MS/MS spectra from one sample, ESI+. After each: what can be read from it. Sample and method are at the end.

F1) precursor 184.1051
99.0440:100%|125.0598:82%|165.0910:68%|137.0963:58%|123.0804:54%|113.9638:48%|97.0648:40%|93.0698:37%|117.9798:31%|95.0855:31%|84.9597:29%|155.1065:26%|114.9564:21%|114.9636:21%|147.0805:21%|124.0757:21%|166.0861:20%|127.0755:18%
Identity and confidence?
C10H15O3+; most likely C10H14O3 as [M+H]+. No structure assigned. What was isolated is the M+1 isotope of that ion. Estimated probability 0.78. RT 102 s.

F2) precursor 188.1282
74.0238:100% [C2H4NO2+]|142.1227:41% [C8H16NO+]|115.1118:36% [C7H15O+]|99.0803:26% [C6H11O+]|123.0806:23% [C8H11O+]|71.0857:19% [C5H11+]|97.1011:12% [C7H13+]|125.0961:8% [C8H13O+]|95.0853:8% [C7H11+]|81.0700:7% [C6H9+]|127.0393:7%|55.0547:6% [C4H7+]|111.0442:6% [C6H7O2+]|188.1281:6% [C9H18NO3+ precursor]|111.0805:5% [C7H11O+]|113.9633:5%|121.9665:5%|72.0889:4%
What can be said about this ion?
Tentatively 2-amino-4-oxononanoic acid, CCCCCC(=O)CC(N)C(=O)O (C9H17NO3, [M+H]+). Class: Carboxylic acids and derivatives. Estimated probability 0.69. RT 105 s.
Candidates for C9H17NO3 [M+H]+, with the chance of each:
- 2-amino-4-oxononanoic acid, CCCCCC(=O)CC(N)C(=O)O 0.69
- something else 0.31

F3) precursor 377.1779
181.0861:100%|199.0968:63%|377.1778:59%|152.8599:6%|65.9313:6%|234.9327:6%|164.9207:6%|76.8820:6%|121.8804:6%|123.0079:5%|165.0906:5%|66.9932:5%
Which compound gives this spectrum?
Formula candidates: C21H29O4S+ 0.71; C15H30NaO9+ 0.27. The first would be C21H28O4S as [M+H]+. Assuming C21H29O4S+: fragment formulas: 199.0968 C10H15O4+, 181.0861 C10H13O3+, 165.0906 C10H13O2+. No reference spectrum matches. RT 90 s.

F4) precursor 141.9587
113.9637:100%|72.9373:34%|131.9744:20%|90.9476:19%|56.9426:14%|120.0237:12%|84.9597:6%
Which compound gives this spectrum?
Reads as inorganic or metal-containing ion. Estimated probability 0.80. RT 103 s.

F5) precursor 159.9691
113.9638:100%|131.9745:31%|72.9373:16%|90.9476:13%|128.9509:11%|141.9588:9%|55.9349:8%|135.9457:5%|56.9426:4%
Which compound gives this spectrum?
Reads as inorganic or metal-containing ion. Estimated probability 0.80. RT 89 s.

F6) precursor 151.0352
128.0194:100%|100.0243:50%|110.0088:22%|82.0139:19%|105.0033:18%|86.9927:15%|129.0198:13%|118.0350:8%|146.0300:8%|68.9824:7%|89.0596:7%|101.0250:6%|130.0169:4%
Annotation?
Reads as magnesium adduct ion (MgC5H7N2O2+). Estimated probability 0.79. RT 86 s.

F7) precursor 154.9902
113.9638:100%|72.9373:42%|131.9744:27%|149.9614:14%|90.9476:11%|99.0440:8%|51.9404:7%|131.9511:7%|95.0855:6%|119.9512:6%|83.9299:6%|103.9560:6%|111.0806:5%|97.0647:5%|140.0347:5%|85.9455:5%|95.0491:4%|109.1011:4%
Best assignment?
Reads as inorganic or metal-containing ion. Estimated probability 0.80. RT 104 s.

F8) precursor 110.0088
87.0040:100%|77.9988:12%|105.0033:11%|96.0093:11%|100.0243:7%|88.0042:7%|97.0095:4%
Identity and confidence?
Reads as magnesium adduct ion (MgC3H4NO2+). Estimated probability 0.94. RT 111 s.

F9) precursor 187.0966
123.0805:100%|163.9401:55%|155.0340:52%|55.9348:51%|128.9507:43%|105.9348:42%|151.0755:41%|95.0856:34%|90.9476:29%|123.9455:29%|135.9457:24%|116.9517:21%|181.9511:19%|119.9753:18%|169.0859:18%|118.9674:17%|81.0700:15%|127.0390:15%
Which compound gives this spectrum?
C9H15O4+; most likely C9H14O4 as [M+H]+. No structure assigned. Much of the strong signal is not assigned to this ion. RT 99 s.

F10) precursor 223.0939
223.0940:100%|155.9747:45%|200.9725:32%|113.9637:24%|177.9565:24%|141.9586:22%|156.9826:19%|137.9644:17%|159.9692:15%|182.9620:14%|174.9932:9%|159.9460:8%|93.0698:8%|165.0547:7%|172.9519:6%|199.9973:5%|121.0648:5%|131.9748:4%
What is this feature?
Ion formula C10H16NaO4+; adduct and structure open. This ion alone may not settle the call. Much of the strong signal is not assigned to this ion. RT 104 s.

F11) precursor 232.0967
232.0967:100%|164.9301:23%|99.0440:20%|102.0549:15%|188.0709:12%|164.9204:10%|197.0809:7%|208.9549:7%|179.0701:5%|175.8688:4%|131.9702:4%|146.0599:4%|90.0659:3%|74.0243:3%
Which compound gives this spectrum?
Ion formula C13H14NO3+; adduct and structure open. A better scan would help confirm this. RT 95 s.

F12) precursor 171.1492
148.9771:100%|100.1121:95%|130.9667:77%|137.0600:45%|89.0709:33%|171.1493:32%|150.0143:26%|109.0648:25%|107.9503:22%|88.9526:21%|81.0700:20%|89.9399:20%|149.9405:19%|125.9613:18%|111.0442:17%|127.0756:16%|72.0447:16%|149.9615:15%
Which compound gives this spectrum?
Ion formula probably C9H19N2O+. Much of the strong signal is not assigned to this ion. RT 89 s.

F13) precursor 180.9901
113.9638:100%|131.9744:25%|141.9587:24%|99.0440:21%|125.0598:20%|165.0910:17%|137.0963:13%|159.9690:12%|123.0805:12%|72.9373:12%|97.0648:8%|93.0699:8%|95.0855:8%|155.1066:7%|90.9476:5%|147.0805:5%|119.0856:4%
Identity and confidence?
Reads as inorganic or metal-containing ion. A better scan would help confirm this. Estimated probability 0.78. RT 102 s.

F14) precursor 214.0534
214.0533:100% [C9H12NO3S+ precursor]|168.0477:48% [C8H10NOS+]|169.0971:32%|197.0922:15%|88.0756:15%|153.1026:9%|142.0323:8% [C6H8NOS+]|86.0601:8% [C4H8NO+]|186.0583:8% [C8H12NO2S+]|154.0862:7% [C8H12NO2+]|140.0530:6% [C7H10NS+]|99.0440:5% [C5H7O2+]|91.8879:5%|70.0654:5% [C4H8N+]|179.1063:5%|93.0697:4% [C7H9+]|172.9522:4%|137.0599:4% [C8H9O2+]
What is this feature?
Ion formula probably C9H12NO3S+. A better scan would help confirm this. Estimated probability 0.69. RT 100 s.

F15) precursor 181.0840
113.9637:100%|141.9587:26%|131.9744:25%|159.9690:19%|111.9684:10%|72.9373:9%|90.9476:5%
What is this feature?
Reads as inorganic or metal-containing ion. Estimated probability 0.80. RT 86 s.

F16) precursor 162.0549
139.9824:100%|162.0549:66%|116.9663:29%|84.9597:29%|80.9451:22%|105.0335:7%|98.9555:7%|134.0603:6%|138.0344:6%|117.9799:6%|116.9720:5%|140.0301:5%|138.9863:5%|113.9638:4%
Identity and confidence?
Reads as magnesium adduct ion (MgC3H12N3OS+). Estimated probability 0.56. RT 115 s.

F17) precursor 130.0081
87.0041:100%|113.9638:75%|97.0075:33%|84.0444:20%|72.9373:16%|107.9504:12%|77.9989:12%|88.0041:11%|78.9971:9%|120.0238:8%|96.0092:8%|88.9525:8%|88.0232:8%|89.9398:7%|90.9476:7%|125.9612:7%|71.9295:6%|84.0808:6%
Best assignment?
No confident formula. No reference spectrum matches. RT 108 s.

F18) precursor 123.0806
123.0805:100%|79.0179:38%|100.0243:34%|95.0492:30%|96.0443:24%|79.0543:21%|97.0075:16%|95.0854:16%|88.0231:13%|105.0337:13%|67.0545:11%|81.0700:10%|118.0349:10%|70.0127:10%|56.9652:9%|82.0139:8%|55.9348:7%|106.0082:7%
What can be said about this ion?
C8H11O+; most likely C8H10O as [M+H]+. No structure assigned. RT 98 s.

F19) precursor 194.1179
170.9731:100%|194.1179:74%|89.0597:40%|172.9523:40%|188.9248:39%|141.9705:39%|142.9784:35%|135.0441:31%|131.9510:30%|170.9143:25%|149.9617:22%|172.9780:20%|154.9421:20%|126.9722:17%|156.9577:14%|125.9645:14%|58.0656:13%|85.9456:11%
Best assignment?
Ion formula probably C11H16NO2+. A better scan would help confirm this. Much of the strong signal is not assigned to this ion. RT 98 s.

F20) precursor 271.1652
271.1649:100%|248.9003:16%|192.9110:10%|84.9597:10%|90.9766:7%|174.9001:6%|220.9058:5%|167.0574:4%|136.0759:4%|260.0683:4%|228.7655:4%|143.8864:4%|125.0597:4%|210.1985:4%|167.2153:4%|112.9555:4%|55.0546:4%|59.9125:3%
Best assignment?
Ion formula probably C13H23N2O4+. A better scan would help confirm this. RT 108 s.

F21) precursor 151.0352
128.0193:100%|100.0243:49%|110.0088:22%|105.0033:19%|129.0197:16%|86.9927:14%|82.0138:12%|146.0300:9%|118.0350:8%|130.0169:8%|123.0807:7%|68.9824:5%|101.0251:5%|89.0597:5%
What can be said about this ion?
Reads as magnesium adduct ion (MgC5H7N2O2+). Estimated probability 0.79. RT 107 s.

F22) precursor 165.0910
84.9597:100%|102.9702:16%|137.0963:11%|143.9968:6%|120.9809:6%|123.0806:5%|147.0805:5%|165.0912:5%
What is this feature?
Ion formula C10H13O2+; adduct and structure open. Much of the strong signal is not assigned to this ion. RT 105 s.

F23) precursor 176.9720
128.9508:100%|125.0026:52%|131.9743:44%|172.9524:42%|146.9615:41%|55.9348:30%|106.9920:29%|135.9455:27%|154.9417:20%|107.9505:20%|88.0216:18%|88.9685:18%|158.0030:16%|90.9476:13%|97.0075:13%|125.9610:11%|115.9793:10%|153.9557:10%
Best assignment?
Reads as inorganic or metal-containing ion. Estimated probability 0.80. RT 105 s.

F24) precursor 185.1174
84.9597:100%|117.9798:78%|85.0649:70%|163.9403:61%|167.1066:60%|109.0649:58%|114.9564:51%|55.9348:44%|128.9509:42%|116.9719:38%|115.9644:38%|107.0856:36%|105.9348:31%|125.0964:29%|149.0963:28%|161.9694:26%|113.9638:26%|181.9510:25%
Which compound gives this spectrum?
Ion formula probably C10H17O3+. A better scan would help confirm this. Much of the strong signal is not assigned to this ion. RT 87 s.

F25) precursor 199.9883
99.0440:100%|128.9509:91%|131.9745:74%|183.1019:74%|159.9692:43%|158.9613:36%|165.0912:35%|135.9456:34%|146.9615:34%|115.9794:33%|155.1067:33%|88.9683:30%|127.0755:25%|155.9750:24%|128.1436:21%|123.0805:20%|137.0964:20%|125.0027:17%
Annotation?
Reads as iron adduct ion (FeC5H8N2O3+). Estimated probability 0.96. RT 97 s.

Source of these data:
Source: Homo sapiens
Instrument: Q Exactive
Material: stool
Method: positive mode, Q Exactive
Clinical group: schizophrenia
Data set: Schizophrenia and aging study
